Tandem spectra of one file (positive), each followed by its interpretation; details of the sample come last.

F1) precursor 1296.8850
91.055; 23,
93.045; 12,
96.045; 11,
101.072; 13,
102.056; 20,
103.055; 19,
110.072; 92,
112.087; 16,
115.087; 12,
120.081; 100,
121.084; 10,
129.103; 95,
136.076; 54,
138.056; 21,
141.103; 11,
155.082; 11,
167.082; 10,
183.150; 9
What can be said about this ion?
Fragments with one fitting formula: 138.056 C7H8NO2+, 136.076 C8H10NO+, 120.081 C8H10N+, 115.087 C5H11N2O+, 112.087 C5H10N3+, 110.072 C5H8N3+, 103.055 C8H7+, 102.056 C4H8NO2+, 101.072 C4H9N2O+, 96.045 C5H6NO+, 93.045 C5H5N2+, 91.055 C7H7+. Often a marker: 136.076 (tyrosine immonium), 120.081 (phenylalanine immonium), 110.072 (histidine immonium); isomers are possible. No formula scored well. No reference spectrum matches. Retention 157 s.

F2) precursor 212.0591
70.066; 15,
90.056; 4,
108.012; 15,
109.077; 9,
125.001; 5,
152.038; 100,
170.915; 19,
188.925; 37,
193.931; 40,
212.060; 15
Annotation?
Best ion formula, uncertain: C6H14NO5S+. This spectrum alone may not be enough to confirm it. (p = 0.75). Retention 25 s.
Candidates for C6H13NO5S [M+H]+, with the chance of each: 3-(2-sulfoethylamino)butanoic acid, CC(CC(=O)O)NCCS(=O)(=O)O, p=0.15 | something else, p=0.85
Peak formulas, by exact mass: 70.066 C4H8N+ | 90.056 C3H8NO2+ | 108.012 C2H6NO2S+ | 152.038 C4H10NO3S+ (C2H4O2 lost) | 212.060 C6H14NO5S+ (precursor)

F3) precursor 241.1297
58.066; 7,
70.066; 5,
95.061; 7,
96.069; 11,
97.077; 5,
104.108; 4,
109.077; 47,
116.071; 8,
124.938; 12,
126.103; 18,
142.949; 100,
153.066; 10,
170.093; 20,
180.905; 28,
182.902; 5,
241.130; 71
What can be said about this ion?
[M+H]+ of C10H16N4O3, probably Anserine, Cn1cncc1CC(NC(=O)CCN)C(=O)O. Retention 21 s.

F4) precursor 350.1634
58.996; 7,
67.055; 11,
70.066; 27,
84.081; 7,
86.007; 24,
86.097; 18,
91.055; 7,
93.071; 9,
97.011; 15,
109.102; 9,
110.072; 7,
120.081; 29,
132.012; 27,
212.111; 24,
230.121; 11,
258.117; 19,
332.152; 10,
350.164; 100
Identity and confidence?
Ion C15H28NO6S+, likely [M+H]+ of C15H27NO6S; structure open. A better scan would help confirm this. (p = 0.83). Retention 138 s.
Candidates for C15H27NO6S [M+H]+, with the chance of each: O=C(CCCCCCCC1NC(C(=O)O)CS1)OCC(O)CO (in silico), p=0.17 | something else, p=0.83
Peak formulas, by exact mass: 58.996 C2H3S+ | 67.055 C5H7+ | 70.066 C4H8N+ | 84.081 C5H10N+ | 86.007 C3H4NS+ | 86.097 C5H12N+ | 91.055 C7H7+ | 93.071 C7H9+ | 97.011 C5H5S+ | 109.102 C8H13+ | 120.081 C8H10N+ | 132.012 C4H6NO2S+ | 212.111 C11H18NOS+ | 230.121 C11H20NO2S+ | 258.117 C12H20NO3S+ (C3H8O3 lost) | 350.164 C15H28NO6S+ (precursor)

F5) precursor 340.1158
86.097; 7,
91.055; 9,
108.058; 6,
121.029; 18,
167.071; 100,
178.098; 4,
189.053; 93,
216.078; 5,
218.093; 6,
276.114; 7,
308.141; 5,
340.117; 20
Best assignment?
Fragments with one fitting formula: 91.055 C7H7+, 86.097 C5H12N+. Tentative formulas, best first: C17H19NNaO5+ (87% of fragment height). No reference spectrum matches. Retention 148 s.

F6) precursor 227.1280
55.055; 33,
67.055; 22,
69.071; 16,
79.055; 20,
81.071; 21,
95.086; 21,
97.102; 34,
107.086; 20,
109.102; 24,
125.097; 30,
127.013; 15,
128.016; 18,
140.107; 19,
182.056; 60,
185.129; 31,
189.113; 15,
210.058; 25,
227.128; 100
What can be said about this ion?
Neutral losses: C5H8O4 to 95.086, C6H10O4 to 81.071. Fragments with one fitting formula: 125.097 C8H13O+, 109.102 C8H13+, 107.086 C8H11+, 97.102 C7H13+, 95.086 C7H11+, 81.071 C6H9+, 79.055 C6H7+, 69.071 C5H9+, 67.055 C5H7+, 55.055 C4H7+. No formula scored well. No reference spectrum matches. Retention 144 s.

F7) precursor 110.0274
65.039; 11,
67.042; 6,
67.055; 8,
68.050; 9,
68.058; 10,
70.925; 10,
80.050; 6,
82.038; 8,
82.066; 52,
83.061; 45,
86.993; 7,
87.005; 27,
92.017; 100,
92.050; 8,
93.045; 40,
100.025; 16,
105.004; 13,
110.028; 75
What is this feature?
Best ion formula, uncertain: C2H8NO2S+. Retention 21 s.

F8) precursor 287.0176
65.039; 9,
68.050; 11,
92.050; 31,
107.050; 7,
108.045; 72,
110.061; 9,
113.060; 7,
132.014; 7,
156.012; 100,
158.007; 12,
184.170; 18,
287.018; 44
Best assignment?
Fragments with one fitting formula: 110.061 C6H8NO+, 108.045 C6H6NO+, 68.050 C4H6N+, 65.039 C5H5+. No formula scored well. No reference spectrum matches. Retention 148 s.

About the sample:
Species: Mus musculus
Acquired on: Q Exactive Plus
Treatment: uninfected control
Material: lung tissue
Health: healthy
Method: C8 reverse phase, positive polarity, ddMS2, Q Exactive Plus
Latitude and longitude as deposited: 35.19 N, 97.44 W
Extract: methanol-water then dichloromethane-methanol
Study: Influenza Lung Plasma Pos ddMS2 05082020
